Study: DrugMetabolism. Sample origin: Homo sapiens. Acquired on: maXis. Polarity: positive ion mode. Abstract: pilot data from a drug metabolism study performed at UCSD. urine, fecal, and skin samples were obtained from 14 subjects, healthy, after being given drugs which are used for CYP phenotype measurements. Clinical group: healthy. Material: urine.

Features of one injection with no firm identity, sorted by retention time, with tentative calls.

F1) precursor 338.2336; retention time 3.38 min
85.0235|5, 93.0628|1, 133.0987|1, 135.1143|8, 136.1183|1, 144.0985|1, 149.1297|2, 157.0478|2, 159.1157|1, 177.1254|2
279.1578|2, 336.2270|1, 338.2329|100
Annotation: Tentative composition C19H32NO4+. A better scan would help confirm this.

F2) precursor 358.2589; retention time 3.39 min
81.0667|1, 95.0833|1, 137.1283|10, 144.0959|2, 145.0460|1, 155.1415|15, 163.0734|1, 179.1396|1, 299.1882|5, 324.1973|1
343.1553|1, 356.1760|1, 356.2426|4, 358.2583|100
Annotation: Tentative composition C19H36NO5+. A better scan would help confirm this.

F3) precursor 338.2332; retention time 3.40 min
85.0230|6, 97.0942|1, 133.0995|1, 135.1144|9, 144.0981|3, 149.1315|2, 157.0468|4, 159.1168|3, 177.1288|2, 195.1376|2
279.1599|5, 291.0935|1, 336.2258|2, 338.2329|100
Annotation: Tentative composition C19H32NO4+. A better scan would help confirm this.

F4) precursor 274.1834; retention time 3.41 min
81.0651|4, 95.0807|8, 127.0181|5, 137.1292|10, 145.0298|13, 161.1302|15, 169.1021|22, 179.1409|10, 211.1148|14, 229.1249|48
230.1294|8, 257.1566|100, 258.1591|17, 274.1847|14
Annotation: Mass differences fit NH3 to 257.1566, C2H7N to 229.1249. Formula candidates: C14H28NO2S+ (score 0.36, explains 38%).

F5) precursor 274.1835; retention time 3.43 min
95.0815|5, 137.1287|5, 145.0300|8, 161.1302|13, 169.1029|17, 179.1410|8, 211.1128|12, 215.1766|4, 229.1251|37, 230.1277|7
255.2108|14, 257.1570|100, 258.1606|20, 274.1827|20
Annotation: Mass differences fit NH3 to 257.1570, C2H7N to 229.1251. Formula candidates: C14H28NO2S+ (score 0.43, explains 38%).

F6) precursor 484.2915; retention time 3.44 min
141.0149|12, 159.0255|6, 173.1304|4, 215.1767|7, 255.2104|73 <C19H27+>, 256.2134|16, 273.2211|100 <C19H29O+>, 274.2267|19, 291.2330|59, 292.2321|10
431.2441|14, 449.2555|8, 467.2657|6, 484.2943|37 <C25H42NO8+ precursor>
Annotation: Tentative composition C25H42NO8+. A better scan would help confirm this. Confidence 0.80.
Possible structures for C25H38O8 [M+NH4]+ (probability): Androsterone glucuronide, CC12CCC3C(CCC4CC(OC5OC(C(=O)O)C(O)C(O)C5O)CCC43C)C1CCC2=O 0.13; 5alpha-dihydrotestosterone 17-O-(beta-glucuronate), CC12CCC(=O)CC1CCC1C2CCC2(C)C(OC3OC(C(=O)O)C(O)C(O)C3O)CCC12 0.04; not listed 0.83

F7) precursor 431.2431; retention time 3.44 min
105.0661|2, 119.0832|1, 121.0965|1, 135.1141|2, 145.1017|3, 147.1146|7, 159.1147|5, 161.1293|7, 173.1315|4 <C13H17+>, 175.1469|2
213.1631|2, 255.2105|67 <C19H27+>, 256.2125|13, 431.2434|100 <C25H35O6+ precursor>
Annotation: Tentative composition C25H35O6+. A better scan would help confirm this. Confidence 0.74.

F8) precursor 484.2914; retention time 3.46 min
141.0156|21, 159.0262|6, 173.1329|5, 177.0381|5 <C6H9O6+>, 255.2109|80 <C19H27+>, 256.2153|17, 273.2203|100 <C19H29O+>, 274.2248|19, 291.2327|52, 292.2354|5
431.2396|13 <C25H35O6+ loss of 2 H2O + NH3>, 432.2453|5, 449.2515|7 <C25H37O7+ loss of H2O + NH3>, 484.2939|21 <C25H42NO8+ precursor>
Annotation: Tentative composition C25H42NO8+. A better scan would help confirm this. Confidence 0.83.
Possible structures for C25H38O8 [M+NH4]+ (probability): Androsterone glucuronide, CC12CCC3C(CCC4CC(OC5OC(C(=O)O)C(O)C(O)C5O)CCC43C)C1CCC2=O 0.13; 5alpha-dihydrotestosterone 17-O-(beta-glucuronate), CC12CCC(=O)CC1CCC1C2CCC2(C)C(OC3OC(C(=O)O)C(O)C(O)C3O)CCC12 0.04; not listed 0.83

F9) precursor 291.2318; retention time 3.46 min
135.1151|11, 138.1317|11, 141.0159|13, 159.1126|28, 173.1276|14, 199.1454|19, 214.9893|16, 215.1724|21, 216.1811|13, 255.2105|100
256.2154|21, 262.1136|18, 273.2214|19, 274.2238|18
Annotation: The ion is C19H31O2+. Some main peaks are unassigned, so the spectrum may be mixed.

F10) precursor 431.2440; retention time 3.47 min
135.1122|2, 145.0977|11, 147.1142|5, 159.1148|4, 161.1308|6, 173.1334|2, 255.2098|91 <C19H27+>, 256.2140|14, 273.2212|7 <C19H29O+>, 274.2220|2
321.1346|8, 431.2434|100 <C25H35O6+ precursor>
Annotation: Tentative composition C25H35O6+. A better scan would help confirm this. Confidence 0.74.

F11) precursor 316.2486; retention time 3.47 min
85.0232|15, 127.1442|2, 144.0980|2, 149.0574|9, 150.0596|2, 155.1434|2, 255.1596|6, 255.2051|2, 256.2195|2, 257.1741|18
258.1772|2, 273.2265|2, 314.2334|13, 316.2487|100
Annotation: The ion is C17H34NO4+.

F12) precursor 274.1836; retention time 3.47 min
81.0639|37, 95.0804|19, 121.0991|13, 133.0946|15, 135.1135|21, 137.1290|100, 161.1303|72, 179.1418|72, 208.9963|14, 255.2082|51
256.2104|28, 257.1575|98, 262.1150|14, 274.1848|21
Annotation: Mass differences fit NH3 to 257.1575.

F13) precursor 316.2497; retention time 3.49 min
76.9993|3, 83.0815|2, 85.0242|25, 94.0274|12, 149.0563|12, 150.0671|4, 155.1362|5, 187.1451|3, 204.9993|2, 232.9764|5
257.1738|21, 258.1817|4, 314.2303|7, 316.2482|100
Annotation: Tentative composition C17H34NO4+.

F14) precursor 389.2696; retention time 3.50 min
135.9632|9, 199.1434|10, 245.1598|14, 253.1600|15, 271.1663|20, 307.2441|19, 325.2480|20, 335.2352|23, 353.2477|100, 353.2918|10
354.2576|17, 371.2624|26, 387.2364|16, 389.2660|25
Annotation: Tentative composition C24H37O4+.

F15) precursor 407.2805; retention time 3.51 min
209.1189|11, 243.1281|7, 307.2440|15, 325.2518|11 <C23H33O+ loss of CH6O4>, 335.2334|10, 336.2465|7, 353.2481|100 <C24H33O2+ loss of 3 H2O>, 354.2505|28, 355.2556|7, 371.2582|52 <C24H35O3+ loss of 2 H2O>
372.2605|9, 389.2686|59 <C24H37O4+ loss of H2O>, 390.2750|11 <C24H38O4+•>, 407.2787|15 <C24H39O5+ precursor>
Annotation: Tentatively 3-alpha-7-beta-12-keto, CC(CCC(=O)O)C1CCC2C3C(O)CC4CC(O)CCC4(C)C3CC(=O)C12C (C24H38O5, [M+H]+). Class: Steroids and steroid derivatives. A better scan would help confirm this. Confidence 0.54.
Possible structures for C24H38O5 [M+H]+ (probability): 3-alpha-7-beta-12-keto, CC(CCC(=O)O)C1CCC2C3C(O)CC4CC(O)CCC4(C)C3CC(=O)C12C 0.54; 3alpha,12beta-Dihydroxy-11-oxo-5beta-cholan-24-oic Acid, CC(CCC(=O)O)C1CCC2C3CCC4CC(O)CCC4(C)C3C(=O)C(O)C12C 0.04; CC(CCC(=O)O)C1CC(=O)C2C3CCC4CC(O)CCC4(C)C3CC(O)C12C 0.04; not listed 0.38

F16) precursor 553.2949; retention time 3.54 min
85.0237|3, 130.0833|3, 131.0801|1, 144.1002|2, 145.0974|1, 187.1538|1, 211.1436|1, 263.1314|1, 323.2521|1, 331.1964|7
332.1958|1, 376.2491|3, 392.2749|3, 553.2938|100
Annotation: By mass alone: 131.0801 C5H11N2O2+.

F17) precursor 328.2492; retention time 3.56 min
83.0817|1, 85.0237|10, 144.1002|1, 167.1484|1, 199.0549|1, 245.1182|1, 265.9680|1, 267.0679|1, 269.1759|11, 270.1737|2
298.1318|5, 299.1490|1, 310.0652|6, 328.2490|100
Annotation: Tentative composition C18H34NO4+.

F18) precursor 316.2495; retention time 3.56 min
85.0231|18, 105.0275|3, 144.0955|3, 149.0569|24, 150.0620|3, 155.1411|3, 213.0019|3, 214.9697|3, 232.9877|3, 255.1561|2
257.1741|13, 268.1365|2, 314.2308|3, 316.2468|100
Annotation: The ion is C17H34NO4+. A better scan would help confirm this.

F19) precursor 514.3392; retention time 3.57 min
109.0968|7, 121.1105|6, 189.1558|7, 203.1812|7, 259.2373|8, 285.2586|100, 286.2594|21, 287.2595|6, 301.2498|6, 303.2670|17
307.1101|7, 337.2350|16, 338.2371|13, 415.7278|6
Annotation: Tentative composition C27H48NO8+.

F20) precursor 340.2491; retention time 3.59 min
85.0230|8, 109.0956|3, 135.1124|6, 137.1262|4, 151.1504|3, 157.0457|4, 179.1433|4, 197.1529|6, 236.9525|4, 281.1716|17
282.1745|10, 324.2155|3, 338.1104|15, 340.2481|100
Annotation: Tentative composition C19H34NO4+. A better scan would help confirm this.

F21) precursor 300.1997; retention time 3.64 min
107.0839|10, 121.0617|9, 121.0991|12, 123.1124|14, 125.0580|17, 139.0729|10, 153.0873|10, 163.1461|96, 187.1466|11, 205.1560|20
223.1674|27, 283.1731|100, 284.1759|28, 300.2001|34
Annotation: Mass differences fit NH3 to 283.1731.

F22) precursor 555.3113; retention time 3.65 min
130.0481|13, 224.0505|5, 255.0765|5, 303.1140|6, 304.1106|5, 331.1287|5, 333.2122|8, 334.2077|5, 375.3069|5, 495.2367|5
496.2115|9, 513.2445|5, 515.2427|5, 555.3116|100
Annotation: Unknown.

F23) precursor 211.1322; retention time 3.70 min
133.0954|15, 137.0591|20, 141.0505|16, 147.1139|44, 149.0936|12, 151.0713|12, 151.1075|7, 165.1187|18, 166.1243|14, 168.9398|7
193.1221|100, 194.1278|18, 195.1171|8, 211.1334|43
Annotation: C12H19O3+; most likely C12H18O3 as [M+H]+. No structure assigned.

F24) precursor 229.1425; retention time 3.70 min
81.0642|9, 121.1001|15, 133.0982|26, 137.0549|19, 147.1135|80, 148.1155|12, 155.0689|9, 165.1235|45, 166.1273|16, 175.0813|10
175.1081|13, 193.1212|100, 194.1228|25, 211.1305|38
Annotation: Tentative composition C12H21O4+. This ion alone may not settle the call. Some main peaks are unassigned, so the spectrum may be mixed.

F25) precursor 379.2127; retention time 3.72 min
163.0721|20, 221.0838|36 <C15H11NO+•>, 233.1246|12, 239.0928|60 <C13H11N4O+>, 251.0928|16 <C14H11N4O+>, 275.1282|32 <C17H15N4+>, 277.1398|13, 291.0858|16, 293.1411|100 <C19H19NO2+•>, 294.1443|19
310.1420|15 <C17H18N4O2+•>, 311.1505|52 <C17H19N4O2+ loss of C5H8>, 353.2097|13 <C21H27N3O2+•>, 361.1969|14
Annotation: Tentative composition C22H27N4O2+. Confidence 0.57.
Possible structures for C22H26N4O2 [M+H]+ (probability): CC(C)C1COC(c2cccc(-c3cccc(C4=NC(C(C)C)CO4)n3)n2)=N1 0.14; not listed 0.86

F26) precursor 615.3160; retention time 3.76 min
83.0211|3, 124.0736|2, 202.0828|16 <C10H13NNaO2+>, 303.1749|3, 313.1522|49, 314.1572|9, 315.1723|3, 325.1541|36, 326.1550|6, 365.1458|4
367.1623|2, 490.2329|5, 492.2367|3, 615.3157|100 <C33H44N4NaO6+ precursor>
Annotation: Tentatively Urobilinogen, CCC1=C(C)C(Cc2[nH]c(Cc3[nH]c(CC4NC(=O)C(C)=C4CC)c(C)c3CCC(=O)O)c(CCC(=O)O)c2C)NC1=O (C33H44N4O6, [M+Na]+). Confidence 0.53.
Possible structures for C33H44N4O6 [M+Na]+ (probability): Urobilinogen, CCC1=C(C)C(Cc2[nH]c(Cc3[nH]c(CC4NC(=O)C(C)=C4CC)c(C)c3CCC(=O)O)c(CCC(=O)O)c2C)NC1=O 0.53; CCC1=C(C)C(Cc2[nH]c(Cc3[nH]c(CC4NC(=O)C(CC)=C4C)c(C)c3CCC(=O)O)c(CCC(=O)O)c2C)NC1=O 0.16; not listed 0.31

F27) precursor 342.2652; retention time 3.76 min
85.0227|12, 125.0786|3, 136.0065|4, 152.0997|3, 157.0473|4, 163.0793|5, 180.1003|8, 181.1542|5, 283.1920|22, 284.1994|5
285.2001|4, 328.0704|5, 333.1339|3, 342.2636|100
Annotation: Tentative composition C19H36NO4+. A better scan would help confirm this.

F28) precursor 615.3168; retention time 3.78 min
202.0842|11, 235.2009|3 <C11H27N2O3+>, 255.1708|4, 296.8727|4, 313.1516|43 <C16H22N2NaO3+>, 314.1573|8, 325.1533|28, 326.1442|3, 383.3338|5, 388.0675|4
409.2277|3, 490.2511|3, 553.8765|3, 615.3147|100 <C33H44N4NaO6+ precursor>
Annotation: C33H44N4NaO6+; most likely C33H44N4O6 as [M+Na]+. No structure assigned. Confidence 0.76.
Possible structures for C33H44N4O6 [M+Na]+ (probability): Urobilinogen, CCC1=C(C)C(Cc2[nH]c(Cc3[nH]c(CC4NC(=O)C(C)=C4CC)c(C)c3CCC(=O)O)c(CCC(=O)O)c2C)NC1=O 0.46; not listed 0.54

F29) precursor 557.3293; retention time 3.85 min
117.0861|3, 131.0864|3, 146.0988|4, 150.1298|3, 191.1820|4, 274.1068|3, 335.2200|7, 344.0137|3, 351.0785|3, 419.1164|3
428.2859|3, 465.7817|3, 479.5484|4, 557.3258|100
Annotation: Mass differences fit C5H7NO3 to 428.2859.
